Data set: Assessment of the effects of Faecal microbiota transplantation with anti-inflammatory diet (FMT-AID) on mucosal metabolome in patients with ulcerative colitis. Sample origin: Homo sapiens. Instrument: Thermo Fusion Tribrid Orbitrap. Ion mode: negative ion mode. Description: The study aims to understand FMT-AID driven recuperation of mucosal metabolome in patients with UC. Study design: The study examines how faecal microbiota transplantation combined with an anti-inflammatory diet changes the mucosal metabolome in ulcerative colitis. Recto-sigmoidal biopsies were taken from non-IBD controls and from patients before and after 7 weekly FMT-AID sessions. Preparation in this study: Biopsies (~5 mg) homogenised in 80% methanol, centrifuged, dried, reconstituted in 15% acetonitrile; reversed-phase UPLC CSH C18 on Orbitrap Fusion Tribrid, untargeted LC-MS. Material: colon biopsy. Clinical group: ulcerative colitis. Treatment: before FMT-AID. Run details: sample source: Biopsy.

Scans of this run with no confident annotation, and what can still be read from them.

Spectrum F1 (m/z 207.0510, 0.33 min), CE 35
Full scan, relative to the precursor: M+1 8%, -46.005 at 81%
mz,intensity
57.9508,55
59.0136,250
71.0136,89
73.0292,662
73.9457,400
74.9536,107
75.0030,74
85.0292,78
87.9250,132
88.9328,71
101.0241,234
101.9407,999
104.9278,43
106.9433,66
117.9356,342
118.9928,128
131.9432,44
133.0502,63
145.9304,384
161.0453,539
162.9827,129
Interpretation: Ion formula C7H11O7-; adduct and structure open. Much of the strong signal is not assigned to this ion.

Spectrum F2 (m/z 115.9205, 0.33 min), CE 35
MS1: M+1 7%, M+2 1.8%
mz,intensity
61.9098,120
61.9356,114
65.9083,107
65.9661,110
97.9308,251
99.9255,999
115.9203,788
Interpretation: Likely inorganic or metal-containing ion. Estimated probability 0.65.

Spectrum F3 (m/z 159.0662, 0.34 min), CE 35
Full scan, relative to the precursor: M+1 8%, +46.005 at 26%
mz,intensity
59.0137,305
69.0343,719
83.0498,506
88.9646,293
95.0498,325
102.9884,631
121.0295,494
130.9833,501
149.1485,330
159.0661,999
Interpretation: Ion formula probably C7H11O4-.

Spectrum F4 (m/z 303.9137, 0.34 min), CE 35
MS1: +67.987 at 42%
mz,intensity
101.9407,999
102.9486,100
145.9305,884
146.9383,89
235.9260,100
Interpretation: Likely inorganic or metal-containing ion. Estimated probability 0.80.

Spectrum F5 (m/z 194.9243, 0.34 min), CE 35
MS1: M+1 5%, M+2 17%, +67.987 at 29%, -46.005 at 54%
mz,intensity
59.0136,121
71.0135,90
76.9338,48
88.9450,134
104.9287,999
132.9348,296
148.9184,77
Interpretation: Likely inorganic or metal-containing ion. Estimated probability 0.80.

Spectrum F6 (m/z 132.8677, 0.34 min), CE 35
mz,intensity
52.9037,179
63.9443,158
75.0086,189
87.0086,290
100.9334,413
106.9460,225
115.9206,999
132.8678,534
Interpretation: No confident match or formula. The spectrum may be mixed.

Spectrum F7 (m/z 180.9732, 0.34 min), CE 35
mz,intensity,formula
92.9197,428,
92.9934,442,
112.9854,999,C2F3O2- (loss of CHNaO2)
134.0012,83,
136.9832,258,C2HF3NaO2- (loss of CO2)
149.9678,97,
149.9759,143,
149.9834,199,
149.9919,135,
149.9995,77,
150.0087,108,
150.0153,81,
164.8590,79,
Interpretation: Likely Trifluoroacetic acid, O=C(O)C(F)(F)F (C2HF3O2, [M-H+HCOONa]-). Another ion of the same compound would help confirm this. Estimated probability 0.70. The spectrum may be mixed.

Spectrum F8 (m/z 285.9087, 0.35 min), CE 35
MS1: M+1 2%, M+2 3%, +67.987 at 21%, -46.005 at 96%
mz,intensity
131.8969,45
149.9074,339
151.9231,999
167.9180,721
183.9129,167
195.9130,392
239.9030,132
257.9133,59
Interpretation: Likely inorganic or metal-containing ion. Estimated probability 0.80.

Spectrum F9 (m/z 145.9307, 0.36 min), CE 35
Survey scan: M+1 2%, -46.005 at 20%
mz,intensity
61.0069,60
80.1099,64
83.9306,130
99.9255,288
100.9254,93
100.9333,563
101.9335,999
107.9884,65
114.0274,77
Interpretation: Likely inorganic or metal-containing ion. Estimated probability 0.80.

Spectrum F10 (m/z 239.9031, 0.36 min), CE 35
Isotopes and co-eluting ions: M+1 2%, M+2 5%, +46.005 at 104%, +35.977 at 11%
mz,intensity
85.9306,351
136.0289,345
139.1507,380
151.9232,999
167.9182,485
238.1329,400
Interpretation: Likely inorganic or metal-containing ion. A better scan would help confirm this. Estimated probability 0.78.

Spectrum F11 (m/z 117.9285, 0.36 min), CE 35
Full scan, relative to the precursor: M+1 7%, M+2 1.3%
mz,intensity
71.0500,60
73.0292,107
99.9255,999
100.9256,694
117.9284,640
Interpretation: Likely inorganic or metal-containing ion. Estimated probability 0.80.

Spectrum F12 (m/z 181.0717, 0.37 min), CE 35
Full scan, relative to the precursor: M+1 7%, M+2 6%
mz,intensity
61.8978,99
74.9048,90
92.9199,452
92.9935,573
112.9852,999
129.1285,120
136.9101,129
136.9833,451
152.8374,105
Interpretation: Ion formula probably C6H13O6-. Much of the strong signal is not assigned to this ion.

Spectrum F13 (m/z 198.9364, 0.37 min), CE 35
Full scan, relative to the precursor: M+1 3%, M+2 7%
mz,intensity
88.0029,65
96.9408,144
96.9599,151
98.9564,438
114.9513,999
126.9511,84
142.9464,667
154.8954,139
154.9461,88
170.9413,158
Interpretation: Likely inorganic or metal-containing ion. Estimated probability 0.80.

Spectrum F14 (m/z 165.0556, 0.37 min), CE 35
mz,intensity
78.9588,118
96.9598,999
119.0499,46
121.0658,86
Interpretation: Ion formula C9H9O3-; adduct and structure open. Much of the strong signal is not assigned to this ion. The spectrum may be mixed.

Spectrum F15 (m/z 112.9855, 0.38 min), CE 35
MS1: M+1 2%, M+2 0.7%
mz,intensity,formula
52.0326,50,
68.9955,999,CF3- (loss of CO2)
69.0342,123,
84.9904,111,CF3O- (loss of CO)
97.0717,53,
112.9852,51,precursor
Interpretation: Likely Trifluoroacetic acid, O=C(O)C(F)(F)F (C2HF3O2, [M-H]-). Class: Carboxylic acids and derivatives. Estimated probability 0.81.
Possible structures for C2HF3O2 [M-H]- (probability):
  Trifluoroacetic acid, O=C(O)C(F)(F)F 0.81
  other 0.19
